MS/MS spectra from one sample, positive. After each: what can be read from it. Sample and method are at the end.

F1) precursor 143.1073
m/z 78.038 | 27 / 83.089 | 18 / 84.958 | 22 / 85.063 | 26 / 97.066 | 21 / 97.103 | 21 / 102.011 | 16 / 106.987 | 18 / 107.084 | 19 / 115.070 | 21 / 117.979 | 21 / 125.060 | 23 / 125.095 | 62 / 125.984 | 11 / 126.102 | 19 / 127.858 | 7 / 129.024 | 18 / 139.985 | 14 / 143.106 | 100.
Ion C8H15O2+, likely [M+H]+ of C8H14O2; structure open. Elutes at 1.3 min.

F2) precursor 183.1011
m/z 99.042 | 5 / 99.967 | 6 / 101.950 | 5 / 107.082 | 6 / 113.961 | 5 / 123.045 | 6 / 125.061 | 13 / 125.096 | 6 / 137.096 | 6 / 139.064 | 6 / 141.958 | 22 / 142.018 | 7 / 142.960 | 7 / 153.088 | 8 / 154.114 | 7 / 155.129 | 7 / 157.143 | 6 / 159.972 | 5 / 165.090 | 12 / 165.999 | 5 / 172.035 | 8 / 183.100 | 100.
Ion formula probably C10H15O3+. Elutes at 2.0 min.

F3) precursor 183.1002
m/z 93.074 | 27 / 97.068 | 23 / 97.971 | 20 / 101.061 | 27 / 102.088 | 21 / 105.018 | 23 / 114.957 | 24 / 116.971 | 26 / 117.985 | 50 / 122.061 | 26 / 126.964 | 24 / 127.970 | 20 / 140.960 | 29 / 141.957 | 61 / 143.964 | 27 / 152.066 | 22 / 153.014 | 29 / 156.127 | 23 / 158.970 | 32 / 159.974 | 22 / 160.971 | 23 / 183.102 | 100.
Ion formula probably C10H15O3+. A better scan would help confirm this. Much of the strong signal is not assigned to this ion. Elutes at 0.8 min.

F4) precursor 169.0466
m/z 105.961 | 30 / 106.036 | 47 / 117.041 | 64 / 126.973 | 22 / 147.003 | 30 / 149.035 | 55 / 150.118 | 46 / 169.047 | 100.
Ion formula probably C6H10NaO4+. Another ion of the same compound would help confirm this. Much of the strong signal is not assigned to this ion. Elutes at 1.5 min.

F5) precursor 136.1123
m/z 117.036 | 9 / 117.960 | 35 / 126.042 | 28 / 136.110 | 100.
Ion formula probably C9H14N+. A better scan would help confirm this. Elutes at 1.0 min.

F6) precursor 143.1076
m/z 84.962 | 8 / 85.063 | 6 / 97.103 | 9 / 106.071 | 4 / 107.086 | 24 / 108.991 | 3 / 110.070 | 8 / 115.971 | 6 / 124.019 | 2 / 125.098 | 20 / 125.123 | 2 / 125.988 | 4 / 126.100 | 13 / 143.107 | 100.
Ion formula probably C8H15O2+. Elutes at 1.8 min.

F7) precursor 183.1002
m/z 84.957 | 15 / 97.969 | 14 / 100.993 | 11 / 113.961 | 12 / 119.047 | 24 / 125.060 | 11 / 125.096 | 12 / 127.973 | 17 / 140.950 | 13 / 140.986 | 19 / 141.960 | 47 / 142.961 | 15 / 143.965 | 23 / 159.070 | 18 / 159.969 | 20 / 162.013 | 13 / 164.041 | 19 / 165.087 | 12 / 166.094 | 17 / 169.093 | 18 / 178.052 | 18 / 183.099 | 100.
Ion formula probably C10H15O3+. A better scan would help confirm this. Much of the strong signal is not assigned to this ion. Elutes at 0.8 min.

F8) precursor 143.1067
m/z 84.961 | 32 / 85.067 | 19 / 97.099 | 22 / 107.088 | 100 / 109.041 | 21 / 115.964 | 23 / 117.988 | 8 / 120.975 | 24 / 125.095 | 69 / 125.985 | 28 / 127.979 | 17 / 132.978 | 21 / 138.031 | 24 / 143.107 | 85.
Composition C8H15O2+; not identified further. A better scan would help confirm this. Elutes at 1.8 min.

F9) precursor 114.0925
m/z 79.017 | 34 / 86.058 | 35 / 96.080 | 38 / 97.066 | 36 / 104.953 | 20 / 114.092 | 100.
Ion formula probably C6H12NO+. Elutes at 1.1 min.

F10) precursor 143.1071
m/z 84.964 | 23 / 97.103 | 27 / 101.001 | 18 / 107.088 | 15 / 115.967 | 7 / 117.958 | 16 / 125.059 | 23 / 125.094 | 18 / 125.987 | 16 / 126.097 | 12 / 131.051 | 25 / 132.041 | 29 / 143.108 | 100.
Ion formula probably C8H15O2+. Elutes at 1.1 min.

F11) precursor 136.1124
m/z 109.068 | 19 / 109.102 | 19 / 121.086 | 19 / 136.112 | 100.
Ion formula probably C9H14N+. Elutes at 0.9 min.

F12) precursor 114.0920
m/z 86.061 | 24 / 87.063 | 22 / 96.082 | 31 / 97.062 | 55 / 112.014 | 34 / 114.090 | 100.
Ion C6H12NO+, likely [M+H]+ of C6H11NO; structure open. Elutes at 1.0 min.

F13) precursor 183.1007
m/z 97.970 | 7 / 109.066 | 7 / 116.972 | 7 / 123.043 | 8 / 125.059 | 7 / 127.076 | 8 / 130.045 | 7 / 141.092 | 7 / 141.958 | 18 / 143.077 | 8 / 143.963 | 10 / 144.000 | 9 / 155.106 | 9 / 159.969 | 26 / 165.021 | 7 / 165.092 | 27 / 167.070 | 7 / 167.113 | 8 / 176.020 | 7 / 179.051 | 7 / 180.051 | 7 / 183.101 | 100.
Ion formula probably C10H15O3+. Elutes at 2.0 min.

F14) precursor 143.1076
m/z 84.961 | 9 / 97.067 | 10 / 97.102 | 12 (C7H13+ loss of CH2O2) / 98.104 | 12 / 104.007 | 8 / 107.085 | 32 (C8H11+ loss of 2 H2O) / 125.097 | 36 (C8H13O+ loss of H2O) / 125.990 | 11 / 126.104 | 9 / 126.883 | 5 / 131.977 | 12 / 141.042 | 7 / 143.107 | 100 (precursor).
Ion C8H15O2+, likely [M+H]+ of C8H14O2; structure open. Elutes at 1.8 min.
Candidates for C8H14O2 [M+H]+, with the chance of each: gamma-Octanolactone, CCCCC1CCC(=O)O1: 0.17; 5,5-dimethyloxepan-2-one, CC1(C)CCOC(=O)CC1: 0.10; 6,7-dimethyloxepan-2-one, CC1CCCC(=O)OC1C: 0.08; other: 0.65

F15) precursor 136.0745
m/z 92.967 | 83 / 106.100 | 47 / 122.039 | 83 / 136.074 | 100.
Ion formula probably C8H10NO+. A better scan would help confirm this. Elutes at 1.9 min.

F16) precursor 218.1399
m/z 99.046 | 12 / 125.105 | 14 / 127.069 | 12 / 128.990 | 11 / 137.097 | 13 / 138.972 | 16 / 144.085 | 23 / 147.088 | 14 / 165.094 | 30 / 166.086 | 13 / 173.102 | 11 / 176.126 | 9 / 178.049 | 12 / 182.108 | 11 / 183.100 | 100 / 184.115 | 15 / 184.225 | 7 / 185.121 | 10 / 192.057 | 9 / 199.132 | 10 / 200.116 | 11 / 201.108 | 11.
Ion formula probably C10H20NO4+. Elutes at 2.2 min.

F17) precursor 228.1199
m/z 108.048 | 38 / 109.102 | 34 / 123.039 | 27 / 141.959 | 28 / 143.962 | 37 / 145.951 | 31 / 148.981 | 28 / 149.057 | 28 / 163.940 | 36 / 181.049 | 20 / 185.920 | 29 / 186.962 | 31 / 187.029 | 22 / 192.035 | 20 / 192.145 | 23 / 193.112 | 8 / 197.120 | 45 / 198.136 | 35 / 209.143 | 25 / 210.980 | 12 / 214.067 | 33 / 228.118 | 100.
Ion formula probably C9H19NNaO4+. Another ion of the same compound would help confirm this. Much of the strong signal is not assigned to this ion. Elutes at 1.1 min.

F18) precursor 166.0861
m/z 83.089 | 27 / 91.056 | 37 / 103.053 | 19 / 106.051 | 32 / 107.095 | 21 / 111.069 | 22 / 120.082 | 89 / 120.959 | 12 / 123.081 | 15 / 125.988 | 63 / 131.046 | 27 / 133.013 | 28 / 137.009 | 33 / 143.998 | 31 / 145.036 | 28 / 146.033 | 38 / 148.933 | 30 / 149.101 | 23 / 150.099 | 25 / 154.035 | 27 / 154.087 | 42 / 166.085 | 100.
Ion C9H12NO2+, likely [M+H]+ of C9H11NO2; structure open. Much of the strong signal is not assigned to this ion. Elutes at 0.8 min.

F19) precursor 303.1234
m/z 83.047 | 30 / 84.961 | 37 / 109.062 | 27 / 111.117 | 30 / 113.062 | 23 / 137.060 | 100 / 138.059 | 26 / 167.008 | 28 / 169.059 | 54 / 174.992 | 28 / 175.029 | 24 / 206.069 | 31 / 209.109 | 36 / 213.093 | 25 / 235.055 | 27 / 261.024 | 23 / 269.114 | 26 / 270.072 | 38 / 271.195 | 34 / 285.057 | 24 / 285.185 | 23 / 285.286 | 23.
Ion formula probably C17H19O5+. A better scan would help confirm this. Much of the strong signal is not assigned to this ion. Elutes at 2.1 min.

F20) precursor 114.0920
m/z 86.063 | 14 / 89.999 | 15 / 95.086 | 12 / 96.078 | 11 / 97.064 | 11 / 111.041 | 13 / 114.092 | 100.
Ion formula probably C6H12NO+. Elutes at 1.1 min.

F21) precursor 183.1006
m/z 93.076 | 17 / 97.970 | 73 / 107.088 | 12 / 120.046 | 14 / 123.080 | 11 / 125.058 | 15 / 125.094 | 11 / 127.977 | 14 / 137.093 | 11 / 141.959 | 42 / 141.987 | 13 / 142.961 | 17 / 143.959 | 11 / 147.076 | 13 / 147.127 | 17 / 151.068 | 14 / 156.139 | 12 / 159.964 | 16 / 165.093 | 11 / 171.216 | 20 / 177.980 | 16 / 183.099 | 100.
Ion formula probably C10H15O3+. The call may need more than this one scan. Much of the strong signal is not assigned to this ion. Elutes at 1.4 min.

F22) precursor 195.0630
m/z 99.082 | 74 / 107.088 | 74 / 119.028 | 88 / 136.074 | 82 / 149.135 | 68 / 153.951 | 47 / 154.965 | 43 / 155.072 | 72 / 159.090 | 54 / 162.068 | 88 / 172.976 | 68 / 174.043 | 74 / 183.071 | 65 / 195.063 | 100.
Ion formula probably C8H12NaO4+. Another ion of the same compound would help confirm this. Elutes at 2.1 min.

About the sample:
Organism or sample type: Homo sapiens
Instrument: maXis
Study design: Molecular traces left on hands and phones were sampled from volunteers, repeated 4 months after a first collection. The study asks how stable personal skin and lifestyle chemistry is on hands and phones over time.
Extract: ethanol-water (1:1)
Material: phone surface swab
Method: maXis Impact, ESI positive
Time: 4 months after first collection (Time2)
Data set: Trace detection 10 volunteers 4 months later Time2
